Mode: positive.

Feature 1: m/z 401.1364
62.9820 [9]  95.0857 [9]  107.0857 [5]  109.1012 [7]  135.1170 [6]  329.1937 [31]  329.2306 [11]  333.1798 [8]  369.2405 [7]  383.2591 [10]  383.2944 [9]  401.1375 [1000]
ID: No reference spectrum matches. No formula scored well. Fragments with one fitting formula: 135.1170 C10H15+, 109.1012 C8H13+, 107.0857 C8H11+, 95.0857 C7H11+. Retention time: 1228 s.

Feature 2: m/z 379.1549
62.9820 [62]  89.0596 [74]  97.1013 [65] [C7H13+]  106.9505 [84]  150.9148 [64]  167.0386 [56]  172.9810 [56]  193.1196 [63] [C10H18NaO2+]  195.1358 [255] [C10H20NaO2+]  251.2145 [61]  282.2740 [60]  337.2163 [68]  345.0692 [55]  347.1987 [111]  347.2194 [62]  361.1447 [1000] [C18H26NaO4S+ loss of H2O]  361.2152 [158]
ID: Ion formula probably C18H28NaO5S+. This scan alone may not settle the call. Confidence 0.70. Retention time: 1232 s.

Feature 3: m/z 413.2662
57.9639 [28]  62.9819 [39]  68.9189 [30]  69.9998 [27]  90.9768 [88]  92.8703 [30]  123.1168 [30] [C9H15+]  126.1132 [27]  171.0056 [136]  189.0162 [262] [C8H6NaO4+]  208.1408 [65]  301.1411 [511] [C16H22NaO4+]  319.0569 [30]  340.1541 [28]  345.1803 [430]  349.9813 [33]  355.2810 [44]  363.1918 [61]  377.3226 [40]  381.2403 [60] [C23H34NaO3+ loss of CH4O]  395.2557 [40] [C24H36NaO3+ loss of H2O]  413.2653 [1000] [C24H38NaO4+ (precursor)]
ID: Tentatively Diisooctyl phthalate, CC(C)CCCCCOC(=O)c1ccccc1C(=O)OCCCCCC(C)C or a related isomer (C24H38O4, [M+Na]+). Likely class: Benzene and substituted derivatives. Confidence 0.60. Retention time: 1251 s.
Structure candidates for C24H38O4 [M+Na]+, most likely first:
  Dioctyl Phthalate, CCCCCCCCOC(=O)c1ccccc1C(=O)OCCCCCCCC, p=30%
  Diisooctyl phthalate, CC(C)CCCCCOC(=O)c1ccccc1C(=O)OCCCCCC(C)C, p=22%
  CCCCCCC(C)OC(=O)c1ccccc1C(=O)OC(C)CCCCCC, p=6%
  none of these, p=42%

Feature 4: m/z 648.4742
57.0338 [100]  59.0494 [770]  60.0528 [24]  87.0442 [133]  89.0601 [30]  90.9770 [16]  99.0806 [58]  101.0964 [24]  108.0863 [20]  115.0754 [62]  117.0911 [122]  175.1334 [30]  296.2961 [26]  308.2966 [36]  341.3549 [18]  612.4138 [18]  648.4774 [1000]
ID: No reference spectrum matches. No formula scored well. Fragments with one fitting formula: 117.0911 C6H13O2+, 115.0754 C6H11O2+, 99.0806 C6H11O+, 87.0442 C4H7O2+, 59.0494 C3H7O+, 57.0338 C3H5O+. Retention time: 1258 s.

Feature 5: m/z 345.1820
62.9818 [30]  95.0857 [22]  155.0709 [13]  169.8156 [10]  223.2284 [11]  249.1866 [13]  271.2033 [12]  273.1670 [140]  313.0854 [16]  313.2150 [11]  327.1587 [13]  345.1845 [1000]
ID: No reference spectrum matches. No formula scored well. Fragments with one fitting formula: 155.0709 C8H11O3+, 95.0857 C7H11+. Retention time: 1266 s.

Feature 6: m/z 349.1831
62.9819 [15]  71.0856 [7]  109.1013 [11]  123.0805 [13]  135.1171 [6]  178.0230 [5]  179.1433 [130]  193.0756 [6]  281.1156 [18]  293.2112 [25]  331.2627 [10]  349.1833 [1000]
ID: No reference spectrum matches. Ranked ion formulas (unconfirmed): C20H29O3S+ (score 0.35, explains 64%); C14H30NaO8+ (score 0.16, explains 53%). Fragments with one fitting formula: 123.0805 C8H11O+, 109.1013 C8H13+, 71.0856 C5H11+. Retention time: 1269 s.

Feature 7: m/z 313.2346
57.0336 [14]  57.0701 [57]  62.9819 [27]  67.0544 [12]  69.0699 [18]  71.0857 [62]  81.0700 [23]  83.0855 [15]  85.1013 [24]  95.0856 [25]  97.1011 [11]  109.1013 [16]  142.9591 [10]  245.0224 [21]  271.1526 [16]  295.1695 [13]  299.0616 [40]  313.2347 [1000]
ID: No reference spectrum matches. No formula scored well. Fragments with one fitting formula: 109.1013 C8H13+, 97.1011 C7H13+, 95.0856 C7H11+, 85.1013 C6H13+, 83.0855 C6H11+, 81.0700 C6H9+, 71.0857 C5H11+, 69.0699 C5H9+, 67.0544 C5H7+, 57.0701 C4H9+, 57.0336 C3H5O+. Retention time: 1292 s.

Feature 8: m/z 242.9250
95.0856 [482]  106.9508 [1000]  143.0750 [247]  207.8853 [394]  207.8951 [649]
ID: Likely inorganic or metal-containing ion. Confidence 0.65. Retention time: 1314 s.

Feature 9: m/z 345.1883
118.9874 [20]  189.8539 [19]  220.0062 [21]  220.0201 [18]  243.9351 [19]  273.1674 [224] [C12H26NaO5+ loss of C3H4O2]  301.9805 [18]  345.1873 [1000] [C15H30NaO7+ (precursor)]
ID: C15H30NaO7+; most likely C15H30O7 as [M+Na]+. No structure assigned. This scan alone may not settle the call. Confidence 0.91. Retention time: 1326 s.
Structure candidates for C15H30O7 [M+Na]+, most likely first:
  CCCCOCCOCCOCCOCCOCCC(=O)O, p=45%
  CC(O)COC(C)COC(C)COC(C)COCCC(=O)O, p=3%
  none of these, p=52%

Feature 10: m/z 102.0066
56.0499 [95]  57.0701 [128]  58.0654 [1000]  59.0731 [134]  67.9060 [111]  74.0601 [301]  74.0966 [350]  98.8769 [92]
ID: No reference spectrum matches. No formula scored well. Retention time: 1330 s.

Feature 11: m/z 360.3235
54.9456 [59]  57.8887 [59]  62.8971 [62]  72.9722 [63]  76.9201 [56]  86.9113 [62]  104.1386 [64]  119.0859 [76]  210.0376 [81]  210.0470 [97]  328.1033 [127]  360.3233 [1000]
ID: The ion is C22H43NNaO+. This ion alone may not settle the call. Retention time: 1350 s.

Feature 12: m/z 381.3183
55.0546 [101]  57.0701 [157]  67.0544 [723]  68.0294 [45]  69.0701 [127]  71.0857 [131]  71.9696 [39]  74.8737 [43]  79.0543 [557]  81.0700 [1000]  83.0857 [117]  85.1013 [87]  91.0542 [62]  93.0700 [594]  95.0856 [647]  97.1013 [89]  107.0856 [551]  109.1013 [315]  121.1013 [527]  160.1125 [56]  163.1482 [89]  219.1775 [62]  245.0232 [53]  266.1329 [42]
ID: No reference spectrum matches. Ranked ion formulas (unconfirmed): C24H45OS+ (score 0.49, explains 95%). Fragments with one fitting formula: 163.1482 C12H19+, 160.1125 C11H14N+, 121.1013 C9H13+, 109.1013 C8H13+, 107.0856 C8H11+, 97.1013 C7H13+, 95.0856 C7H11+, 93.0700 C7H9+, 91.0542 C7H7+, 85.1013 C6H13+, 83.0857 C6H11+, 81.0700 C6H9+, 79.0543 C6H7+, 71.0857 C5H11+, 69.0701 C5H9+, 67.0544 C5H7+, 57.0701 C4H9+, 55.0546 C4H7+. Retention time: 1367 s.

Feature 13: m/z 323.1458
57.0701 [48] [C4H9+]  62.9821 [50]  71.0856 [51] [C5H11+]  78.9980 [42]  83.0856 [43] [C6H11+]  98.9843 [179]  121.1014 [41] [C9H13+]  137.8393 [30]  141.8373 [33]  252.9361 [35]  303.1750 [33]  306.0023 [33]  323.1465 [1000] [C15H24NaO6+ (precursor)]
ID: Ion formula probably C15H24NaO6+. This scan alone may not settle the call. Confidence 0.67. Retention time: 1416 s.

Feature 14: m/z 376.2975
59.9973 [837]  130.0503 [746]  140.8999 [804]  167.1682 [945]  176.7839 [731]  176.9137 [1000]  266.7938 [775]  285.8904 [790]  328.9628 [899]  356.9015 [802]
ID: The ion is C22H43KNO+. This ion alone may not settle the call. Retention time: 1462 s.

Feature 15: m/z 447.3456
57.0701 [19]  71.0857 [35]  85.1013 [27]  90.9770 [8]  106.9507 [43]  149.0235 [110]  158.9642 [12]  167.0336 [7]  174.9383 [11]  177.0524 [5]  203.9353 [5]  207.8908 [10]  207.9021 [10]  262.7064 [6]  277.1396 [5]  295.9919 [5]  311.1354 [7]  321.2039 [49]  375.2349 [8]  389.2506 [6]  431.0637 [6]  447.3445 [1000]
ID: The ion is C26H48NaO4+. Retention time: 1465 s.

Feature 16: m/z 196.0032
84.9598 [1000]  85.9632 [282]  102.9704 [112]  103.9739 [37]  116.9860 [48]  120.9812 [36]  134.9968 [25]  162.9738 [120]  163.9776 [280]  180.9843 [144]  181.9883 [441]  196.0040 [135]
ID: Likely inorganic or metal-containing ion. Confidence 0.80. Retention time: 1483 s.

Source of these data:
MS platform: Q Exactive HF
Method: LC-HRMS Q Exactive HF, positive mode
Extract: solid-phase extraction (HLB disk), acetonitrile/water 10:90
Material: river surface water
Setting: river, Luxembourg monitoring
Title: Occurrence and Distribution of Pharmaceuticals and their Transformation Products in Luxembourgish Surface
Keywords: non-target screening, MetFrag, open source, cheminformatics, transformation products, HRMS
